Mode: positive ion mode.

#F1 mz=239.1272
m/z 105.0320: 0.07 (C7H5O+)
m/z 106.1396: 0.06
m/z 109.1035: 0.07
m/z 117.0901: 0.12 (C6H13O2+)
m/z 123.0472: 0.06
m/z 125.0979: 0.08 (C8H13O+)
m/z 163.0291: 0.08
m/z 163.0770: 1.00 (C10H11O2+)
m/z 164.0822: 0.14
m/z 171.1091: 0.06
m/z 181.1658: 0.08
m/z 203.1676: 0.07
m/z 205.1829: 0.06
m/z 223.1546: 0.06
ID: Likely formula C13H18O4 ([M+H]+, ion C13H19O4+). Likely class: Benzene and substituted derivatives. This scan alone may not settle the call. Estimated probability 0.93. Elutes at 338 s.
Candidates for C13H18O4 [M+H]+, with the chance of each: 0.17 1-(2-hydroxypropoxy)propan-2-yl benzoate, CC(O)COCC(C)OC(=O)c1ccccc1; 0.08 1-(1-hydroxypropan-2-yloxy)propan-2-yl benzoate, CC(CO)OCC(C)OC(=O)c1ccccc1; 0.08 2-(2-hydroxypropoxy)propyl benzoate, CC(O)COC(C)COC(=O)c1ccccc1; 0.05 3-(3-hydroxypropoxy)propyl benzoate, O=C(OCCCOCCCO)c1ccccc1; 0.04 2-(1-hydroxypropan-2-yloxy)propyl benzoate, CC(CO)OC(C)COC(=O)c1ccccc1; 0.58 none of these

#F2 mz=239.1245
m/z 105.0335: 0.38 (C7H5O+)
m/z 106.0215: 0.10
m/z 107.0857: 0.08 (C8H11+)
m/z 113.0964: 0.08 (C7H13O+)
m/z 115.0837: 0.07
m/z 117.0887: 0.07
m/z 149.1348: 0.11
m/z 163.0746: 1.00 (C10H11O2+)
m/z 164.1024: 0.10
m/z 169.1211: 0.07 (C10H17O2+)
m/z 171.1417: 0.09
m/z 179.0560: 0.09
m/z 197.1194: 0.16 (C11H17O3+)
m/z 216.0227: 0.08
m/z 221.1215: 0.08
m/z 222.1556: 0.06
m/z 239.1239: 0.13
ID: Likely formula C13H18O4 ([M+H]+, ion C13H19O4+). Likely class: Benzene and substituted derivatives. This scan alone may not settle the call. Estimated probability 0.92. Elutes at 340 s.
Candidates for C13H18O4 [M+H]+, with the chance of each: 0.30 1-(2-hydroxypropoxy)propan-2-yl benzoate, CC(O)COCC(C)OC(=O)c1ccccc1; 0.11 3-(3-hydroxypropoxy)propyl benzoate, O=C(OCCCOCCCO)c1ccccc1; 0.05 2-(2-hydroxypropoxy)propyl benzoate, CC(O)COC(C)COC(=O)c1ccccc1; 0.05 1-(1-hydroxypropan-2-yloxy)propan-2-yl benzoate, CC(CO)OCC(C)OC(=O)c1ccccc1; 0.03 2-(1-hydroxypropan-2-yloxy)propyl benzoate, CC(CO)OC(C)COC(=O)c1ccccc1; 0.46 none of these

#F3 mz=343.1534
m/z 105.0359: 0.14
m/z 149.0582: 0.05 (C9H9O2+)
m/z 163.0412: 0.09
m/z 163.0751: 1.00 (C10H11O2+)
m/z 164.0783: 0.14
m/z 177.0850: 0.04
m/z 341.1967: 0.04
m/z 341.2679: 0.05
ID: Tentatively Di(propylene glycol) dibenzoate, CC(COCC(C)OC(=O)c1ccccc1)OC(=O)c1ccccc1 (C20H22O5, [M+H]+). This scan alone may not settle the call. Estimated probability 0.56. Elutes at 340 s.
Candidates for C20H22O5 [M+H]+, with the chance of each: 0.56 Di(propylene glycol) dibenzoate, CC(COCC(C)OC(=O)c1ccccc1)OC(=O)c1ccccc1; 0.07 2-(2-benzoyloxypropoxy)propyl benzoate, CC(COC(=O)c1ccccc1)OCC(C)OC(=O)c1ccccc1; 0.05 3-(3-benzoyloxypropoxy)propyl benzoate, O=C(OCCCOCCCOC(=O)c1ccccc1)c1ccccc1; 0.32 none of these

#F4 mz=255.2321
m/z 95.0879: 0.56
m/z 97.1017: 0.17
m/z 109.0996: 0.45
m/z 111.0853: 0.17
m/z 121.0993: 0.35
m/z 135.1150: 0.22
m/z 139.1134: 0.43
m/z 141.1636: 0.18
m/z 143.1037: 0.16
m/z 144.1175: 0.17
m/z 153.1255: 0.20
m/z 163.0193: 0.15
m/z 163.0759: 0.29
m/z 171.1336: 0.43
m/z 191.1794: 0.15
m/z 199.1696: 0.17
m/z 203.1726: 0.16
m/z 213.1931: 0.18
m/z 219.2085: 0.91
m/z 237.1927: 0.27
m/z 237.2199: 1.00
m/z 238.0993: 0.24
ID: Composition C16H31O2+; not identified further. Much of the strong signal is not assigned to this ion. Elutes at 344 s.

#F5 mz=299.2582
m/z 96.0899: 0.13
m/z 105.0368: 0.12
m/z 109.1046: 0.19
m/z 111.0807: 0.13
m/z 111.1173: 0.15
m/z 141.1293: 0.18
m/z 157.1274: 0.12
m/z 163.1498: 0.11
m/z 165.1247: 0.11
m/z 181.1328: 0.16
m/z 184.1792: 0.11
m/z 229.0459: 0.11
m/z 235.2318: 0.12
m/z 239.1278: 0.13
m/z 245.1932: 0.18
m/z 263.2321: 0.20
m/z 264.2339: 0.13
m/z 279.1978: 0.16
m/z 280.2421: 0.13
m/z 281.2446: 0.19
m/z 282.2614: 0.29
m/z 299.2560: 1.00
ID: Best ion formula, uncertain: C18H35O3+. Much of the strong signal is not assigned to this ion. Elutes at 333 s.

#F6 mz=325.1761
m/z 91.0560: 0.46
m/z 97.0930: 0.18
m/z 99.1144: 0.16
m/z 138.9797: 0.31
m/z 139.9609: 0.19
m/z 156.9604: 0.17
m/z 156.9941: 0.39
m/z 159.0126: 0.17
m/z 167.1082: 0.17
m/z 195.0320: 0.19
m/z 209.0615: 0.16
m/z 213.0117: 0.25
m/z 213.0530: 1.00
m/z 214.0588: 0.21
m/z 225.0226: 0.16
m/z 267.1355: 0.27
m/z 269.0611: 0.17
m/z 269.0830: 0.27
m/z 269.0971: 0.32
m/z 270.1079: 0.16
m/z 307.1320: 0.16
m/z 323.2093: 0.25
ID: Best ion formula, uncertain: C14H30O6P+. This scan alone may not settle the call. Much of the strong signal is not assigned to this ion. Elutes at 352 s.

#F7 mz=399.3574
m/z 296.2936: 1.00 (C19H38NO+)
m/z 297.2973: 0.18
m/z 399.3595: 0.26 (precursor)
ID: [M+H]+ of C23H46N2O3; probably pendecamaine, CCCCCCCCCCCCCCCC(=O)NCCC[N+](C)(C)CC(=O)[O-] or a near isomer. Likely class: Carboxylic acids and derivatives. Estimated probability 0.79. Elutes at 349 s.
Candidates for C23H46N2O3 [M+H]+, with the chance of each: 0.79 pendecamaine, CCCCCCCCCCCCCCCC(=O)NCCC[N+](C)(C)CC(=O)[O-]; 0.21 none of these

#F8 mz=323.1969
m/z 109.0019: 0.09
m/z 136.9517: 0.07
m/z 136.9769: 0.15
m/z 137.0000: 1.00 (C3H6O4P+)
m/z 154.9890: 0.15
m/z 155.0098: 0.16 (C3H8O5P+)
m/z 178.0185: 0.06
m/z 181.1648: 0.05
m/z 193.0590: 0.25
m/z 211.0697: 0.68
m/z 212.0849: 0.10
m/z 213.0847: 0.06
m/z 242.9172: 0.05
m/z 249.1216: 0.16
m/z 251.1393: 0.07 (C11H24O4P+)
m/z 267.0750: 0.07
m/z 267.1349: 0.60 (C11H24O5P+)
m/z 268.1283: 0.14
m/z 307.3016: 0.10
m/z 321.0574: 0.05
m/z 321.1720: 0.06
m/z 323.2009: 0.98 (precursor)
ID: Tentatively butyl 3-dibutoxyphosphorylpropanoate, CCCCOC(=O)CCP(=O)(OCCCC)OCCCC (C15H31O5P, [M+H]+). Likely class: Organic phosphonic acids and derivatives. This scan alone may not settle the call. Estimated probability 0.68. Elutes at 348 s.
Candidates for C15H31O5P [M+H]+, with the chance of each: 0.68 butyl 3-dibutoxyphosphorylpropanoate, CCCCOC(=O)CCP(=O)(OCCCC)OCCCC; 0.32 none of these

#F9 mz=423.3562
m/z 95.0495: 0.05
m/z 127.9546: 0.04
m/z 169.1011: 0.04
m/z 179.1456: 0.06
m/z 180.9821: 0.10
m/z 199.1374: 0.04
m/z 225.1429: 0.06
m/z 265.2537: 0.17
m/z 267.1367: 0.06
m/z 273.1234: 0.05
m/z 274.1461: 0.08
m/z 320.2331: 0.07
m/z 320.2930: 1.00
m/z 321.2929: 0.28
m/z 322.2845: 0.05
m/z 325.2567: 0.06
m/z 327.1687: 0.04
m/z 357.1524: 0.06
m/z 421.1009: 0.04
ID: Tentative formulas, best first: C25H47N2O3+, score 0.32. Elutes at 337 s.

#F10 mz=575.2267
m/z 261.1099: 0.61
m/z 262.1118: 0.07
m/z 337.1025: 1.00 (C18H18NaO5+)
m/z 337.2345: 0.08
m/z 338.1035: 0.22
m/z 339.1076: 0.05
m/z 365.1370: 0.15
ID: Best ion formula, uncertain: C31H36NaO9+. Estimated probability 0.60. Elutes at 337 s.

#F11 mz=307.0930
m/z 83.0205: 0.01
m/z 105.0356: 0.02
m/z 113.0608: 0.01 (C6H9O2+)
m/z 135.1102: 0.01
m/z 163.0769: 0.16 (C10H11O2+)
m/z 164.0604: 0.01
m/z 181.1279: 0.01
m/z 191.1446: 0.01
m/z 199.1573: 0.01
m/z 205.1228: 0.01
m/z 227.1261: 0.01
m/z 245.1731: 0.01
m/z 263.1952: 0.01
m/z 289.1927: 0.01
m/z 291.1973: 0.08
m/z 291.2305: 0.01
m/z 292.1773: 0.01
m/z 301.1056: 0.01
m/z 305.1483: 0.01
m/z 305.2290: 0.02
m/z 305.3152: 0.01
m/z 307.0934: 1.00 (precursor)
ID: Best ion formula, uncertain: C17H16NaO4+. This scan alone may not settle the call. Estimated probability 0.74. Elutes at 349 s.
Candidates for C17H16O4 [M+Na]+, with the chance of each: 0.15 CC(COC(=O)c1ccccc1)OC(=O)c1ccccc1; 0.07 3-benzoyloxypropyl benzoate, O=C(OCCCOC(=O)c1ccccc1)c1ccccc1; 0.78 none of these

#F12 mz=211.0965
m/z 105.0214: 0.15
m/z 105.0373: 0.23
m/z 123.0447: 0.13 (C7H7O2+)
m/z 133.0984: 0.12
m/z 135.0787: 0.06
m/z 149.0229: 0.14 (C8H5O3+)
m/z 149.0584: 1.00 (C9H9O2+)
m/z 150.0564: 0.20
m/z 175.1428: 0.14
m/z 177.1223: 0.10
m/z 193.1096: 0.11
m/z 194.0946: 0.10
m/z 198.9876: 0.08
ID: [M+H]+ of C11H14O4, probably 2-(2-Hydroxyethoxy)ethyl benzoate, O=C(OCCOCCO)c1ccccc1. Likely class: Benzene and substituted derivatives. This scan alone may not settle the call. Estimated probability 0.71. Elutes at 335 s.
Candidates for C11H14O4 [M+H]+, with the chance of each: 0.71 2-(2-Hydroxyethoxy)ethyl benzoate, O=C(OCCOCCO)c1ccccc1; 0.29 none of these

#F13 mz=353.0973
m/z 233.0782: 0.99 (C11H14NaO4+)
m/z 234.0837: 0.09
m/z 353.0971: 1.00 (precursor)
ID: Likely formula C18H18O6 ([M+Na]+, ion C18H18NaO6+). This scan alone may not settle the call. Estimated probability 0.84. Elutes at 336 s.
Candidates for C18H18O6 [M+Na]+, with the chance of each: 0.18 O=C(OCCOCCOC(=O)c1ccccc1O)c1ccccc1 (in silico); 0.82 none of these

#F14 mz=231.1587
m/z 101.0243: 1.00 (C4H5O3+)
m/z 119.0338: 0.04 (C4H7O4+)
m/z 157.0641: 0.08
m/z 157.0851: 0.33 (C8H13O3+)
m/z 231.1570: 0.06 (precursor)
ID: [M+H]+ of C12H22O4, probably Dibutyl succinate, CCCCOC(=O)CCC(=O)OCCCC. Likely class: Fatty Acyls. Estimated probability 0.81. Elutes at 338 s.
Candidates for C12H22O4 [M+H]+, with the chance of each: 0.81 Dibutyl succinate, CCCCOC(=O)CCC(=O)OCCCC; 0.19 none of these

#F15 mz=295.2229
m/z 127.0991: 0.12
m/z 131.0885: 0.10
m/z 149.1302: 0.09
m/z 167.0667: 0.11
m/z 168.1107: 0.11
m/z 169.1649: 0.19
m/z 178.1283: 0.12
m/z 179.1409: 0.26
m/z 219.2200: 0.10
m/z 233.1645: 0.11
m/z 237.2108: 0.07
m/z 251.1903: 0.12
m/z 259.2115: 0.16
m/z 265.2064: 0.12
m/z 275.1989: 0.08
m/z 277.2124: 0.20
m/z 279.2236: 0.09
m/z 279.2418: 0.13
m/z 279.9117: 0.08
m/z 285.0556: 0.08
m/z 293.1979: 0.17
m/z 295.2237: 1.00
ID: Best ion formula, uncertain: C18H31O3+. This scan alone may not settle the call. Much of the strong signal is not assigned to this ion. Elutes at 344 s.

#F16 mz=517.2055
m/z 105.0335: 0.11 (C7H5O+)
m/z 149.0587: 1.00 (C9H9O2+)
m/z 150.0646: 0.12
m/z 193.0848: 0.38 (C11H13O3+)
m/z 194.0874: 0.04
m/z 307.1150: 0.27 (C16H19O6+)
m/z 308.1169: 0.06
ID: Best ion formula, uncertain: C27H33O10+. Likely class: Benzene and substituted derivatives. Estimated probability 0.90. Elutes at 347 s.
Candidates for C27H32O10 [M+H]+, with the chance of each: 0.15 O=C(CCCC(=O)OCCOCCOC(=O)c1ccccc1)OCCOCCOC(=O)c1ccccc1 (in silico); 0.03 CC(C)(C(=O)OCCOCCOC(=O)c1ccccc1)C(=O)OCCOCCOC(=O)c1ccccc1 (in silico); 0.82 none of these

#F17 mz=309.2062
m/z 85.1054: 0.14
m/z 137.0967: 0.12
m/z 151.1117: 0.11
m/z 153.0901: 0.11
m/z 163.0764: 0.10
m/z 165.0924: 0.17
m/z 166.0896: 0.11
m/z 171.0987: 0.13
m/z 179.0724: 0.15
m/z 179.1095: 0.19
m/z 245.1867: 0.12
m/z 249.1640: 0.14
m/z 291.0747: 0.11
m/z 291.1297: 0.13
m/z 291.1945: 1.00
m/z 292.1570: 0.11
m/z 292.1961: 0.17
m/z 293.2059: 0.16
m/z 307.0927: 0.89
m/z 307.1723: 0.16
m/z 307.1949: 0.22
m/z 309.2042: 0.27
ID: Best ion formula, uncertain: C18H29O4+. Much of the strong signal is not assigned to this ion. Elutes at 347 s.

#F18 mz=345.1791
m/z 105.0319: 0.09 (C7H5O+)
m/z 106.0383: 0.03
m/z 107.0820: 0.01 (C3H11N2O2+)
m/z 163.0316: 0.01
m/z 163.0722: 0.28 (C5H11N2O4+)
m/z 164.0701: 0.06 (C9H10NO2+)
m/z 185.0302: 0.02
m/z 215.0419: 0.03
m/z 233.0392: 0.02
m/z 234.0405: 0.01
m/z 245.2191: 0.01
m/z 289.1075: 0.07
m/z 290.1108: 0.02
m/z 307.2732: 0.01
m/z 325.0552: 0.01
m/z 345.1783: 1.00 (precursor)
ID: Best ion formula, uncertain: C19H25N2O4+. This scan alone may not settle the call. Estimated probability 0.81. Elutes at 348 s.

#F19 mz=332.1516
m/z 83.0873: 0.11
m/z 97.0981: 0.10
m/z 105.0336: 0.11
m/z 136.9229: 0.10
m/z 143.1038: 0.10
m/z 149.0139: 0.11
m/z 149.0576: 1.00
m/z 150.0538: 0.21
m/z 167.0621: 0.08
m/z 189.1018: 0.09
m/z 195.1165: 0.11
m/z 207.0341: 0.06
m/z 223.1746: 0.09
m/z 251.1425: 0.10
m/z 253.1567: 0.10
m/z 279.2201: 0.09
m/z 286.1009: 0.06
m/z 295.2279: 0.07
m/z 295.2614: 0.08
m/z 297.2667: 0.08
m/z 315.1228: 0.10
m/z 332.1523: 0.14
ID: Composition C18H22NO5+; not identified further. This scan alone may not settle the call. Elutes at 351 s.

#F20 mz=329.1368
m/z 105.0326: 0.04 (C7H5O+)
m/z 119.0462: 0.24
m/z 149.0595: 0.43 (C9H9O2+)
m/z 163.0739: 1.00 (C10H11O2+)
m/z 164.0768: 0.15
ID: Best ion formula, uncertain: C19H21O5+. This scan alone may not settle the call. Estimated probability 0.82. Elutes at 343 s.

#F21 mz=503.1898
m/z 105.0370: 0.18
m/z 119.0860: 0.05 (C9H11+)
m/z 133.1029: 0.05 (C10H13+)
m/z 149.0602: 1.00 (C9H9O2+)
m/z 150.0664: 0.23
m/z 163.0660: 0.05
m/z 193.0473: 0.06
m/z 193.0852: 0.14 (C11H13O3+)
m/z 221.1187: 0.10 (C13H17O3+)
m/z 231.0761: 0.06
m/z 255.0928: 0.06
m/z 261.1006: 0.10
m/z 262.1140: 0.07
m/z 267.1311: 0.08
m/z 269.2150: 0.06
m/z 293.1108: 0.20
m/z 297.2485: 0.07
m/z 337.1273: 0.20 (C17H21O7+)
m/z 345.1995: 0.10
m/z 485.3050: 0.06
m/z 501.2717: 0.07
m/z 501.3096: 0.15
ID: Likely formula C26H30O10 ([M+H]+, ion C26H31O10+). This scan alone may not settle the call. Estimated probability 0.92. Elutes at 335 s.
Candidates for C26H30O10 [M+H]+, with the chance of each: 0.20 O=C(CCC(=O)OCCOCCOC(=O)c1ccccc1)OCCOCCOC(=O)c1ccccc1 (in silico); 0.80 none of these

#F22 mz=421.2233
m/z 341.1646: 0.05 (C14H29O7S+)
m/z 341.2646: 1.00 (C18H38NaO4+)
m/z 342.2597: 0.17
m/z 343.2608: 0.04
m/z 419.2162: 0.04
m/z 421.2280: 0.12 (precursor)
ID: Likely formula C18H38O7S ([M+Na]+, ion C18H38NaO7S+). This scan alone may not settle the call. Estimated probability 0.71. Elutes at 346 s.
Candidates for C18H38O7S [M+Na]+, with the chance of each: 0.33 2-[2-(2-dodecoxyethoxy)ethoxy]ethyl hydrogen sulfate, CCCCCCCCCCCCOCCOCCOCCOS(=O)(=O)O; 0.67 none of these

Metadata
Species: Homo sapiens
Mass spectrometer: maXis
Preparation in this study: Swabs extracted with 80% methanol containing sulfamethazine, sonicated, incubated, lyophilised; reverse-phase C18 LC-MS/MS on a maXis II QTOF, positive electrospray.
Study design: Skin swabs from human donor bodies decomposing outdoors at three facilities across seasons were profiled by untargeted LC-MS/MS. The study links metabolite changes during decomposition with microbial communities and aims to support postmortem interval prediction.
Sample metadata: method: reverse phase C18, positive ESI, maXis II; clinical group: deceased; material: skin swab; treatment: decomposition of donor body outdoors; extract: 80% methanol
Project: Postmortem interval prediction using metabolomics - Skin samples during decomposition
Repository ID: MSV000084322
